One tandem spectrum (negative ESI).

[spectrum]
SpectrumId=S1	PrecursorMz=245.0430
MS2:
78.9580 : 780 <O3P- (C6H14O5 lost)>; 108.9007 : 109; 119.0335 : 158 <C4H7O4- (C2H7O4P lost)>; 152.9951 : 666 <C3H6O5P- (C3H8O3 lost)>
154.9147 : 527; 155.9158 : 117; 156.9118 : 239; 171.0057 : 316 <C3H8O6P- (C3H6O2 lost)>
226.9363 : 126; 245.0423 : 1000 <precursor>
Call: Tentative composition C6H14O8P-. (p = 0.81). Retention time: 37 s. Collision energy 40.

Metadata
Source: Homo sapiens
Instrument: Thermo Orbitrap Exploris 120
Study design: Whole blood metabolomics of patients with maple syrup urine disease (BCKDHA mutation), patients after liver transplantation, and healthy controls. The design compares disease and post-transplant groups with healthy controls in positive and negative ion modes.
Method: negative ion mode, C18
Material: whole blood
Run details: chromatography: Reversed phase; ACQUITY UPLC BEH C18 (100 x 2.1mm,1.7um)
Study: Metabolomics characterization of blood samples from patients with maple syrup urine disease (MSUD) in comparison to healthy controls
